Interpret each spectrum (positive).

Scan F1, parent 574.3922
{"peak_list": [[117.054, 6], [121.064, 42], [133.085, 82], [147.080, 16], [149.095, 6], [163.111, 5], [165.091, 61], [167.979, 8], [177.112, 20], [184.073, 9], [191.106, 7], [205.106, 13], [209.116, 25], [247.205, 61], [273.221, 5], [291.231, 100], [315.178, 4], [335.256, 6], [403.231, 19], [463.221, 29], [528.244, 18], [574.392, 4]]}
[M+NH4]+ of C30H52O9; best candidate, uncertain: CCCCCCCCCc1ccc(OCCOCCOCCOCCOCCOCCOCCC(=O)O)cc1. Observed at 962 s.
Fragment ions: 117.054 = C5H9O3+ | 121.064 = C8H9O+ | 133.085 = C6H13O3+ | 147.080 = C10H11O+ | 149.095 = C10H13O+ | 163.111 = C11H15O+ | 165.091 = C10H13O2+ | 177.112 = C8H17O4+ | 191.106 = C12H15O2+ | 205.106 = C9H17O5+ | 209.116 = C12H17O3+ | 247.205 = C17H27O+ | 273.221 = C19H29O+ | 291.231 = C19H31O2+ | 315.178 = C16H27O6+ | 335.256 = C21H35O3+ | 403.231 = C20H35O8+ | 574.392 = C30H56NO9+ (precursor)
Ranked candidates for C30H52O9 [M+NH4]+: 56% CCCCCCCCCc1ccc(OCCOCCOCCOCCOCCOCCOCCC(=O)O)cc1 | 4% CCCCCCCCCc1ccc(OCCOCCOCCOCCOCCOCCOCC(=O)OC)cc1 | 40% not listed

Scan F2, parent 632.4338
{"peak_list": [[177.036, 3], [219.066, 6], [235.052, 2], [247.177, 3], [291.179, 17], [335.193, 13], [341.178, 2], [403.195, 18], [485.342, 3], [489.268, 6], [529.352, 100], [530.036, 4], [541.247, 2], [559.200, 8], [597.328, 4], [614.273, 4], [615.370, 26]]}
Ion C33H62NO10+, likely [M+NH4]+ of C33H58O10; structure open. This scan alone may not settle the call. Observed at 964 s.
Fragment ions: 291.179 = C14H27O6+ | 403.195 = C19H31O9+ | 489.268 = C24H41O10+ | 529.352 = C32H49O6+
Ranked candidates for C33H58O10 [M+NH4]+: 34% CCCCCCCCCc1ccc(OCCOCCOCCOCCOCCOCCOCCOCCC(=O)OC)cc1 | 5% CCCCCCCCCc1ccc(OCCOCCOCCOCCOCCOCCOCCOCCOCC=O)cc1 | 3% CCCCCCCCCc1ccc(OCCOCCOCCOCCOCCOCCOCCOCCOC(C)=O)cc1 | 58% not listed

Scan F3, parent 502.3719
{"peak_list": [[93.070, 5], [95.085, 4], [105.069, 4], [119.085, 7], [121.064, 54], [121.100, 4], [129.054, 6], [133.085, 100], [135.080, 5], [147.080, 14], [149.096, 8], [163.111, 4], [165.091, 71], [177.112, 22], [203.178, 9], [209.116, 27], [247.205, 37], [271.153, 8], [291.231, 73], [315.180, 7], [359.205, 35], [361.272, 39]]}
Tentatively CCCCCCCCCc1ccc(OCCOCCOCCOCCOCCOCCO)cc1 or a related isomer (C27H48O7, [M+NH4]+). Class: Benzene and substituted derivatives. Observed at 965 s.
Fragment ions: 93.070 = C7H9+ | 119.085 = C9H11+ | 121.064 = C8H9O+ | 129.054 = C6H9O3+ | 135.080 = C9H11O+ | 147.080 = C10H11O+ | 149.096 = C10H13O+ | 163.111 = C11H15O+ | 165.091 = C10H13O2+ | 203.178 = C15H23+ | 209.116 = C12H17O3+ | 247.205 = C17H27O+ | 271.153 = C14H23O5+ | 315.180 = C16H27O6+ | 359.205 = C18H31O7+
Ranked candidates for C27H48O7 [M+NH4]+: 37% CCCCCCCCCc1ccc(OCCOCCOCCOCCOCCOCCO)cc1 | 29% CCCCCCC(C)(C)c1ccc(OCCOCCOCCOCCOCCOCCO)cc1 | 4% CCC(C)CCC(CC)c1ccc(OCCOCCOCCOCCOCCOCCO)cc1 | 30% not listed

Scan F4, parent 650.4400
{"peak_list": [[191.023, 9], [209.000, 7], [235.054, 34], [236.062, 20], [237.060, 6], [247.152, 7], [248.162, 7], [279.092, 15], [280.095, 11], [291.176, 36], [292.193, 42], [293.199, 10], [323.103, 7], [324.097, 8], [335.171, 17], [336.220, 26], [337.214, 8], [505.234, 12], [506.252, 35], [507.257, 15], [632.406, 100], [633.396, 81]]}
Best ion formula, uncertain: C40H60NO6+. This scan alone may not settle the call. Observed at 966 s.

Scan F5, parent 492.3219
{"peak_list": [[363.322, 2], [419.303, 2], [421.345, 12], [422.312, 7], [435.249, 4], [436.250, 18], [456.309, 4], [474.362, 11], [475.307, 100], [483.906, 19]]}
Best ion formula, uncertain: C28H47NO4P+. This ion alone may not settle the call. Some main peaks are unassigned, so the spectrum may be mixed. Observed at 967 s.

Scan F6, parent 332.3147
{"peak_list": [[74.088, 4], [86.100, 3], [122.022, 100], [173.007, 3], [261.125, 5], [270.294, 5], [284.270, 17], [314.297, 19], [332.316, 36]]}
The ion is C19H42NO3+. This scan alone may not settle the call. Observed at 970 s.

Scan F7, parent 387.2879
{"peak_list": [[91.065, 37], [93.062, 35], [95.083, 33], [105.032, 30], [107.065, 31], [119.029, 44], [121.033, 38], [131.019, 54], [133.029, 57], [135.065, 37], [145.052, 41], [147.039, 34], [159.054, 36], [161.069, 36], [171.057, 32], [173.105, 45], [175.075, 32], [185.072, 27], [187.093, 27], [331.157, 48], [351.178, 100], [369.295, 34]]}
Best ion formula, uncertain: C25H39O3+. Some main peaks are unassigned, so the spectrum may be mixed. Observed at 970 s.

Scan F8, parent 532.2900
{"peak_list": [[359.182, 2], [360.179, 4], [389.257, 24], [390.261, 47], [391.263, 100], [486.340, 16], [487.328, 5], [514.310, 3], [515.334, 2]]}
Candidate ion formulas, none certain: C29H42NO8+ (67% of fragment height). Observed at 973 s.

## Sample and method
Species: Homo sapiens
Instrument: LTQ Orbitrap Velos
Preparation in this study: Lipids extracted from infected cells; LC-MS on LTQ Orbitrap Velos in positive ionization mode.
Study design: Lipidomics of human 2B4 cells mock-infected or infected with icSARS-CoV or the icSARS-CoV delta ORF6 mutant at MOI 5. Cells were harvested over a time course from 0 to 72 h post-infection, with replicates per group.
Time: 60 h post-infection
Strain: 2B4
Dose: MOI 5
Treatment: icSARS-CoV infection
Material: cells
Method: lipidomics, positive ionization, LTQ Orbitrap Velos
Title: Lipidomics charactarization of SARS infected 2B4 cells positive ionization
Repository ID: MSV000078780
